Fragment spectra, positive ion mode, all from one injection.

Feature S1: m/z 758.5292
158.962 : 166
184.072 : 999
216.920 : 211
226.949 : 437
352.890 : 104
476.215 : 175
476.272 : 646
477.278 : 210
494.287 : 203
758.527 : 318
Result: Ion formula probably C41H77NO9P+. Observed at 550 s.
Peaks:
- 184.072: C5H15NO4P+
- 476.272: C23H43NO7P+
- 494.287: C23H45NO8P+
- 758.527: C41H77NO9P+ (precursor)

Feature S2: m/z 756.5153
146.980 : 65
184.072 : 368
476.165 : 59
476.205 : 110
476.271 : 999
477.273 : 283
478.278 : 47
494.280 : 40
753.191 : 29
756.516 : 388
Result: A weak lead: PS 35:2, C41H76NO10P, [M+H-H2O]+. This scan alone may not settle the call. Observed at 525 s.
Peaks:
- 184.072: C5H15NO4P+
- 476.205: C21H35NO9P+
- 476.271: C23H43NO7P+
- 756.516: C41H75NO9P+ (precursor)

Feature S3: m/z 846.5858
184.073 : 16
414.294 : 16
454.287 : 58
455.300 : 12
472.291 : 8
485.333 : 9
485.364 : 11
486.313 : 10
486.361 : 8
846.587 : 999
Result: C50H81NNaO8+; most likely C50H81NO8 as [M+Na]+. No structure assigned. Class: Steroids and steroid derivatives. Another ion of the same compound would help confirm this. Observed at 460 s.
Peaks:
- 184.073: C10H11NNaO+
- 486.313: C27H45NNaO5+
- 486.361: C30H48NO4+
- 846.587: C50H81NNaO8+ (precursor)

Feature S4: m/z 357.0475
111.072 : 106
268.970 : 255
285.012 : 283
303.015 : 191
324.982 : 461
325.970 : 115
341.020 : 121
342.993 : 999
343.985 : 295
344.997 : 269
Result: Losses from the precursor: 3 H2O to 303.015. Observed at 408 s.

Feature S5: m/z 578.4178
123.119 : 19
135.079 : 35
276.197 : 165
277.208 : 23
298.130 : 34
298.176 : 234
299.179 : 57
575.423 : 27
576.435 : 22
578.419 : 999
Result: Ion formula probably C35H57NNaO4+. Observed at 506 s.
Peaks:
- 276.197: C17H26NO2+
- 298.176: C17H25NNaO2+
- 578.419: C35H57NNaO4+ (precursor)

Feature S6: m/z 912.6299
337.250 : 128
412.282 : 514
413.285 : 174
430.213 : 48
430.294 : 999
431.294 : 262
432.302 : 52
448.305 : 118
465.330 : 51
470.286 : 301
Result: Ion formula probably C52H86N3O10+. Another ion of the same compound would help confirm this. Observed at 293 s.

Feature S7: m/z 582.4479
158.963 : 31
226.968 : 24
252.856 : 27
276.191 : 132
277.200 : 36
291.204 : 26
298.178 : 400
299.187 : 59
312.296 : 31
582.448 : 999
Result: C35H61NNaO4+; most likely C35H61NO4 as [M+Na]+. No structure assigned. This scan alone may not settle the call. Observed at 544 s.
Peaks:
- 276.191: C15H27NNaO2+
- 582.448: C35H61NNaO4+ (precursor)

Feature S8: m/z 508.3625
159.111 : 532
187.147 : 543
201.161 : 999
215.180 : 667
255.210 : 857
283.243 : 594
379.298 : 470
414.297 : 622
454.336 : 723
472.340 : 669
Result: Ion formula probably C29H50NO6+. Class: Steroids and steroid derivatives. Observed at 315 s.
Peaks:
- 187.147: C14H19+
- 201.161: C15H21+
- 215.180: C16H23+
- 255.210: C19H27+
- 283.243: C21H31+
- 379.298: C27H39O+ (C2H11NO5 lost)
- 454.336: C29H44NO3+ (3 H2O lost)
- 472.340: C29H46NO4+ (2 H2O lost)

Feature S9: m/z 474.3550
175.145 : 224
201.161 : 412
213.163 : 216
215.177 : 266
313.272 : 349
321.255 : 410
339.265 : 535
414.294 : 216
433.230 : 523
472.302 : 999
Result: Ion formula C29H48NO4+; adduct and structure open. Much of the strong signal is not assigned to this ion. Observed at 351 s.

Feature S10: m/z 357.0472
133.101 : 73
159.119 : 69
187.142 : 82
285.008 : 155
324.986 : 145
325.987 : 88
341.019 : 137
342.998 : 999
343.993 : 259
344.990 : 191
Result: Fragments with one fitting formula: 133.101 C10H13+. Observed at 367 s.

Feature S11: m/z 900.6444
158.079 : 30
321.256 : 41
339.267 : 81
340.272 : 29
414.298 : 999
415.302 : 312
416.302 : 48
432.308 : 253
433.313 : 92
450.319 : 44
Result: Ion formula probably C52H87N2O10+. The selected precursor is its M+1 isotope peak. Observed at 340 s.

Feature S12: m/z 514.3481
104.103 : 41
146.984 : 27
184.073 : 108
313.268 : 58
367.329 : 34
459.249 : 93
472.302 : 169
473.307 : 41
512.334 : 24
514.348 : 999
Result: Losses from the precursor: C3H6 to 472.302. Observed at 352 s.

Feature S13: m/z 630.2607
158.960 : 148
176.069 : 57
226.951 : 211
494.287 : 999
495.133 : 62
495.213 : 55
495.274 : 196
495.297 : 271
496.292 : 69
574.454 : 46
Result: Ranked ion formulas (unconfirmed): C33H39F3N3O4S+ (score 0.33, explains 91%). Observed at 661 s.

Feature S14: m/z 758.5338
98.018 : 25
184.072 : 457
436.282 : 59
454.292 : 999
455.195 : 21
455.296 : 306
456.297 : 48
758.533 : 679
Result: Ranked ion formulas (unconfirmed): C41H77NO9P+ (score 0.43, explains 89%). Observed at 517 s.

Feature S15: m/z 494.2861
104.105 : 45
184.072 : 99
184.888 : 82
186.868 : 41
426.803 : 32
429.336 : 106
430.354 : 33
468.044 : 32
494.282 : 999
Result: Ion formula probably C23H45NO8P+. Observed at 531 s.

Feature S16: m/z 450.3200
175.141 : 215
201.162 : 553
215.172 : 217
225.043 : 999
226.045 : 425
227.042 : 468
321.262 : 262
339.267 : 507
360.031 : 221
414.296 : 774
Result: Ion formula C26H44NO5+; adduct and structure open. Observed at 465 s.

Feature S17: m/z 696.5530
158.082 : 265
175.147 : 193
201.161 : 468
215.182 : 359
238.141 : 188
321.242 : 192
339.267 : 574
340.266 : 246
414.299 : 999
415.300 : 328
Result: Ion formula probably C44H74NO5+. Observed at 542 s.
Peaks:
- 158.082: C7H12NO3+
- 175.147: C13H19+
- 238.141: C13H20NO3+
- 321.242: C20H33O3+
- 339.267: C24H35O+
- 340.266: C23H34NO+
- 414.299: C26H40NO3+

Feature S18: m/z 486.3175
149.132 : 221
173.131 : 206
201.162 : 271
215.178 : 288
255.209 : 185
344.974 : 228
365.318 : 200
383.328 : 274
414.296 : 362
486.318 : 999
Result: Ion formula probably C27H45NNaO5+. Another ion of the same compound would help confirm this. Observed at 328 s.
Peaks:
- 149.132: C11H17+
- 383.328: C25H44NaO+ (C2HNO4 lost)
- 486.318: C27H45NNaO5+ (precursor)

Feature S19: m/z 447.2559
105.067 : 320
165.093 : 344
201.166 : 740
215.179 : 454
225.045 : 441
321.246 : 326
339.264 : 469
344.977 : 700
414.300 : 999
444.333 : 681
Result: Unknown. Observed at 413 s.

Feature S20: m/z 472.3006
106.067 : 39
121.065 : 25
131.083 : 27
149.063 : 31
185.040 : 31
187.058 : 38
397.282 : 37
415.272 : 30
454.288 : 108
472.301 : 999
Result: Losses from the precursor: H2O to 454.288. Observed at 370 s.

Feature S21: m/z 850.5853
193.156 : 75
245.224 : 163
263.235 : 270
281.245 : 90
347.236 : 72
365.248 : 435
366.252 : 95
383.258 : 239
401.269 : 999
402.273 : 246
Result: Ion formula probably C48H85NO9P+. This scan alone may not settle the call. Observed at 445 s.
Peaks:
- 245.224: C18H29+
- 263.235: C18H31O+
- 281.245: C18H33O2+

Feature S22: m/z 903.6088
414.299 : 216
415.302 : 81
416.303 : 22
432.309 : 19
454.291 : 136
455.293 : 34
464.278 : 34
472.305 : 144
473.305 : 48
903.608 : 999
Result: Tentatively CC(CCC(=O)NCC(=O)OC1CCC2(C)C(C1)CC(O)C1C2CCC2(C)C(C(C)CCC(=O)NCC(=O)O)CCC12)C1CCC2C3C(O)CC4CC(O)CCC4(C)C3CCC12C (C52H84N2O9, [M+Na]+). Class: Steroids and steroid derivatives. Another ion of the same compound would help confirm this. Observed at 402 s.

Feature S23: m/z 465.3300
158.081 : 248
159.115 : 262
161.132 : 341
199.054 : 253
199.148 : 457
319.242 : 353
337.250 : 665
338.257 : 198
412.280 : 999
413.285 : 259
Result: Ion formula probably C26H45N2O5+. Another ion of the same compound would help confirm this. Observed at 297 s.
Peaks:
- 158.081: C7H12NO3+
- 159.115: C12H15+
- 161.132: C12H17+
- 199.148: C15H19+
- 319.242: C24H31+ (C2H14N2O5 lost)
- 412.280: C26H38NO3+ (2 H2O + NH3 lost)

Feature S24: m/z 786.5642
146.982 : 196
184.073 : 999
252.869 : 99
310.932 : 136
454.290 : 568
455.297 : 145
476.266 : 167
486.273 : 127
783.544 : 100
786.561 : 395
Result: C43H81NO9P+; most likely C43H80NO9P as [M+H]+. No structure assigned. Observed at 536 s.
Peaks:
- 184.073: C5H15NO4P+
- 454.290: C21H45NO7P+
- 786.561: C43H81NO9P+ (precursor)

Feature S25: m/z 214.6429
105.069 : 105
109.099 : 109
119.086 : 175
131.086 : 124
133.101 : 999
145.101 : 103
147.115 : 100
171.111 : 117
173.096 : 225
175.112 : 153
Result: Not annotated. Observed at 321 s.

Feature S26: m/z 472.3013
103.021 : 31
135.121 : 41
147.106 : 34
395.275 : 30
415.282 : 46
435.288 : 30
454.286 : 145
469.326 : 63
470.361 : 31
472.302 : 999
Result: Ion formula probably C26H43NNaO5+. Another ion of the same compound would help confirm this. Observed at 421 s.

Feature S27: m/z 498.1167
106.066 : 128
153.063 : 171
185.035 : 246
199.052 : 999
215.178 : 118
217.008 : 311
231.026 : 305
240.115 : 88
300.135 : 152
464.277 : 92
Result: Ranked ion formulas (unconfirmed): C20H24N3O10S+ (score 0.11, explains 92%). Observed at 313 s.

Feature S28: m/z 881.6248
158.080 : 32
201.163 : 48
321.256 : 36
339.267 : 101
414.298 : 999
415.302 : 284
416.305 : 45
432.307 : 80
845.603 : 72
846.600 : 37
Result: C52H85N2O9+; most likely C52H84N2O9 as [M+H]+. No structure assigned. Class: Steroids and steroid derivatives. Observed at 401 s.
Structure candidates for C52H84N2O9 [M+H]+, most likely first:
- CC(CCC(=O)NCC(=O)OC1CCC2(C)C(C1)CC(O)C1C2CCC2(C)C(C(C)CCC(=O)NCC(=O)O)CCC12)C1CCC2C3C(O)CC4CC(O)CCC4(C)C3CCC12C (0.60)
- CC(CCC(=O)NCC(=O)O)C1CCC2C3C(O)CC4CC(OC(=O)CNC(=O)CCC(C)C5CCC6C7CCC8CC(O)CCC8(C)C7CC(O)C56C)CCC4(C)C3CCC12C (0.10)
- CC(CCC(=O)NCC(=O)OC1CCC2(C)C(CCC3C2CC(O)C2(C)C(C(C)CCC(=O)NCC(=O)O)CCC32)C1)C1CCC2C3CCC4CC(O)CCC4(C)C3CC(O)C12C (0.03)
- not listed (0.27)
Peaks:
- 201.163: C15H21+
- 414.298: C26H40NO3+
- 845.603: C52H81N2O7+ (2 H2O lost)

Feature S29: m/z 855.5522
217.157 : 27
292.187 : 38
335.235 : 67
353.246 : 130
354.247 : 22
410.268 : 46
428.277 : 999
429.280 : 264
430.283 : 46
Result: Ion formula probably C52H75N2O8+. Another ion of the same compound would help confirm this. Observed at 321 s.
Peaks:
- 410.268: C26H36NO3+
- 428.277: C26H38NO4+

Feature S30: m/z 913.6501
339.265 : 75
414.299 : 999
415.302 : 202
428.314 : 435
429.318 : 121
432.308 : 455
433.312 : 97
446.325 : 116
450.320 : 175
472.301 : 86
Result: Ion formula probably C58H89O8+. Another ion of the same compound would help confirm this. Observed at 314 s.
Peaks:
- 339.265: C24H35O+

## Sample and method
Source given for the study: animalia
Acquired on: maXis
Preparation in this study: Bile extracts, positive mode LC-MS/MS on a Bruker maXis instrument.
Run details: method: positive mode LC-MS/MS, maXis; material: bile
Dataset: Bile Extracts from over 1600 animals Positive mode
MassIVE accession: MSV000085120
